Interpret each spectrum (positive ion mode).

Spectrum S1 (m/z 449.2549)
Large: 369.298 [C20H42NaO4+] | Medium: 117.010 243.018 370.301 | Small: 83.049 [C5H7O+] 97.005 147.021 165.031
Which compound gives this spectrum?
[M+Na]+ of C20H42O7S; probably 2-[2-(2-tetradecoxyethoxy)ethoxy]ethyl hydrogen sulfate, CCCCCCCCCCCCCCOCCOCCOCCOS(=O)(=O)O or a near isomer. Class: Organic sulfuric acids and derivatives. Estimated probability 0.77. RT 381 s.
Chance of each structure for C20H42O7S [M+Na]+: 0.77 2-[2-(2-tetradecoxyethoxy)ethoxy]ethyl hydrogen sulfate, CCCCCCCCCCCCCCOCCOCCOCCOS(=O)(=O)O; 0.23 none of these

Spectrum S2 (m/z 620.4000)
Large: 89.060 [C4H9O2+] 133.086 [C6H13O3+] 523.420 [C28H59O8+] | Medium: 85.101 [C6H13+] 177.112 [C8H17O4+] 327.201 [C14H31O8+] 524.424 540.447 | Small: 285.278 [C18H37O2+] 329.305 [C20H41O3+]
Best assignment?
[M+NH4]+ of C28H58O11S; probably CCCCCCCCCCCCCCOCCOCCOCCOCCOCCOCCOCCOS(=O)(=O)O or a near isomer. Estimated probability 0.71. RT 387 s.
Chance of each structure for C28H58O11S [M+NH4]+: 0.71 CCCCCCCCCCCCCCOCCOCCOCCOCCOCCOCCOCCOS(=O)(=O)O; 0.29 none of these

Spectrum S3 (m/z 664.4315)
Large: 89.060 [C4H9O2+] 133.086 [C6H13O3+] | Medium: 85.101 [C6H13+] 177.112 [C8H17O4+] 567.447 [C30H63O9+] 568.451 584.474 | Small: 285.279 [C18H37O2+] 371.228 [C16H35O9+] 585.476
Best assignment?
[M+NH4]+ of C30H62O12S; a weak lead is CCCCCCCCCCCCCCOCCOCCOCCOCCOCCOCCOCCOCCOS(=O)(=O)O or something close to it. Class: Organic sulfuric acids and derivatives. Estimated probability 0.69. RT 388 s.
Chance of each structure for C30H62O12S [M+NH4]+: 0.69 CCCCCCCCCCCCCCOCCOCCOCCOCCOCCOCCOCCOCCOS(=O)(=O)O; 0.31 none of these

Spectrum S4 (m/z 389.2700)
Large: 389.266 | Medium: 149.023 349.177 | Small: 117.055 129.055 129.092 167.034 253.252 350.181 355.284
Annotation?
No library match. No confident formula. Fragments with one fitting formula: 117.055 C5H9O3+. RT 404 s.

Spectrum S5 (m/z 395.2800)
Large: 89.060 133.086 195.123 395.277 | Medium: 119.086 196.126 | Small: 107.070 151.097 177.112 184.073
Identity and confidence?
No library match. Formula candidates: C23H39O5+ (score 0.45, explains 79%). Fragments with one fitting formula: 119.086 C9H11+, 107.070 C4H11O3+, 89.060 C4H9O2+. RT 420 s.

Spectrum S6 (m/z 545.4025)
Large: 545.402 [C28H58NaO8+ (precursor)] | Medium: 119.086 [C9H11+] | Small: 83.050 [C5H7O+] 89.060 121.066 133.065 [C9H9O+] 133.086 135.082 184.074 349.190
Annotation?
C28H58NaO8+; most likely C28H58O8 as [M+Na]+. No structure assigned. Class: Organooxygen compounds. This ion alone may not settle the call. Estimated probability 0.85. RT 433 s.

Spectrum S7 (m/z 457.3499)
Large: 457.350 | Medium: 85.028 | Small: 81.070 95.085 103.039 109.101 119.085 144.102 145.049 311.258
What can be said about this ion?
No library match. Formula candidates: C26H49O6+ (score 0.11, explains 78%). Fragments with one fitting formula: 119.085 C9H11+, 85.028 C4H5O2+. RT 437 s.

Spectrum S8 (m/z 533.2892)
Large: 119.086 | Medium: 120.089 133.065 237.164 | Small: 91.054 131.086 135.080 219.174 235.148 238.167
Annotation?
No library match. Formula candidates: C25H45N2O8S+ (score 0.10, explains 100%). Fragments with one fitting formula: 119.086 C9H11+. RT 439 s.

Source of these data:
Listed for the study as a whole: Homo sapiens, Propionibacterium acnes
Acquired on: Q Exactive
Preparation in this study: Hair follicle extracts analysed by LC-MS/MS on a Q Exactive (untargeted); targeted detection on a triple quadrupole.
Dataset: hair follicles propimycin detection
Keywords: skin, hair follicles, antibiotics, propimycin, cyclic peptide
